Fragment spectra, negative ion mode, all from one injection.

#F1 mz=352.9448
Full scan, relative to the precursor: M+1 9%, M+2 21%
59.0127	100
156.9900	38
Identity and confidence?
Likely salt cluster ion: C6H12O10PK2-. Elutes at 12.0 min. Energy setting: 30.

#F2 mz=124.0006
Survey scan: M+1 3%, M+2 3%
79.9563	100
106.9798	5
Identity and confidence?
Reads as inorganic or metal-containing ion. A better scan would help confirm this. Elutes at 12.1 min. Energy setting: 30.

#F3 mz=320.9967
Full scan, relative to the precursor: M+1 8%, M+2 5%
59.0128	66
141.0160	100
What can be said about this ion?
Likely salt cluster ion: C8H12O8Na2K-. Elutes at 12.1 min. Energy setting: 30.

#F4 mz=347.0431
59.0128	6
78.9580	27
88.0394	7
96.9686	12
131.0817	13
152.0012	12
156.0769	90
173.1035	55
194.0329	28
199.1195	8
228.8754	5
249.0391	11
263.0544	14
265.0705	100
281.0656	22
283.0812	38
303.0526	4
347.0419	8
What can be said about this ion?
Reads as inorganic or metal-containing ion. A better scan would help confirm this. Elutes at 11.9 min. Energy setting: 30.

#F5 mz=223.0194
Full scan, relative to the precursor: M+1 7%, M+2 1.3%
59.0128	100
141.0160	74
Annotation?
Likely salt cluster ion: C6H9O6Na2-. Elutes at 12.2 min. Energy setting: 30.

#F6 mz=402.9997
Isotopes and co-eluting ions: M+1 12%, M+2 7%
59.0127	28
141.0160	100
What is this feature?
Likely salt cluster ion: C8H15O12PNa3-. Elutes at 12.1 min. Energy setting: 30.

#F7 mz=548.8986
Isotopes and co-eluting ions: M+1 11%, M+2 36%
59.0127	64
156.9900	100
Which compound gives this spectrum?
Likely salt cluster ion: C6H8O14F6P2Na3-. Elutes at 12.0 min. Energy setting: 30.

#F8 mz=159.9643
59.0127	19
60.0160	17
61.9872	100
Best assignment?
Likely salt cluster ion: C2H3NO5K-. Elutes at 12.0 min. Energy setting: 30.

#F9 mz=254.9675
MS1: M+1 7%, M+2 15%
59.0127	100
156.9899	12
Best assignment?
Likely salt cluster ion: C6H9O6K2-. Elutes at 12.0 min. Energy setting: 30.

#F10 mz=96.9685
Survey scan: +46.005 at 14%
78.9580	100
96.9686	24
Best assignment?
Reads as inorganic or metal-containing ion. Elutes at 12.1 min. Energy setting: 30.

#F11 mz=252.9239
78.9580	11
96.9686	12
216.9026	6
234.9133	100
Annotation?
Reads as inorganic or metal-containing ion. Elutes at 11.7 min. Energy setting: 30.

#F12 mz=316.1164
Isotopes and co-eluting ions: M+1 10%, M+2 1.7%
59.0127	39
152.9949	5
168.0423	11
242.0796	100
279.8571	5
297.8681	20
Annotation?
Best ion formula, uncertain: C10H23NO8P-. This spectrum alone may not be enough to confirm it. Elutes at 11.7 min. Energy setting: 30.

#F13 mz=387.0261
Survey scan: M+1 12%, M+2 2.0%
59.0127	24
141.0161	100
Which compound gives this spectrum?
Likely salt cluster ion: C10H15O10Na4-. Elutes at 12.2 min. Energy setting: 30.

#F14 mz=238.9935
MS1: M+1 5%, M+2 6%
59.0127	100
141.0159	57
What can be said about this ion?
Likely salt cluster ion: C4H9O8PNa-. Elutes at 12.1 min. Energy setting: 30.

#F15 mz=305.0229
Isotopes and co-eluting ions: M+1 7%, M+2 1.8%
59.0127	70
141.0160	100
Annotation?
Likely salt cluster ion: C8H12O8Na3-. Elutes at 12.1 min. Energy setting: 30.

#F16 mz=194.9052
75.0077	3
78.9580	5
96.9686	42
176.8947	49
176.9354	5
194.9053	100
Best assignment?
Reads as inorganic or metal-containing ion. Elutes at 11.7 min. Energy setting: 30.

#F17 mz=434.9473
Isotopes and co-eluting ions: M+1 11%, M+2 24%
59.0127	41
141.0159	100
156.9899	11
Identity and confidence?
Likely salt cluster ion: C8H15O12PNaK2-. Elutes at 12.0 min. Energy setting: 30.

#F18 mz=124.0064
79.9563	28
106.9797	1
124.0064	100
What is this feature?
Reads as inorganic or metal-containing ion. Elutes at 11.9 min. Energy setting: 30.

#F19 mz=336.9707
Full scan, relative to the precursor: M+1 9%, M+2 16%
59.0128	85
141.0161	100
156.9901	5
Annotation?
Likely salt cluster ion: C8H12O8NaK2-. Elutes at 12.0 min. Energy setting: 30.

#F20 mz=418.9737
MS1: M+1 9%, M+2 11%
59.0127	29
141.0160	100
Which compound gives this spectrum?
Likely salt cluster ion: C10H15O10Na2K2-. Elutes at 12.1 min. Energy setting: 30.

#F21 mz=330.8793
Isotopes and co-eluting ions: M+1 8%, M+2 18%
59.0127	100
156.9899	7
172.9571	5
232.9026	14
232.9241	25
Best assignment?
Reads as inorganic or metal-containing ion. Elutes at 11.9 min. Energy setting: 30.

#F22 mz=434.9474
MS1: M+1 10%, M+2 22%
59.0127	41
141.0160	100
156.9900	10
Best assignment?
Likely salt cluster ion: C8H15O12PNaK2-. Elutes at 12.0 min. Energy setting: 30.

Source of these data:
Sample origin: Mus musculus
Acquired on: Thermo Q Exactive HF-X Orbitrap
Sample metadata: extract: acetonitrile/methanol/water 4/4/2; method: HILIC negative mode; treatment: fed (control); material: Liver; genotype: wild type; chromatography: HILIC; Merck ZIC-HILIC (2.1x100 mm, 3.5 μm)
Study: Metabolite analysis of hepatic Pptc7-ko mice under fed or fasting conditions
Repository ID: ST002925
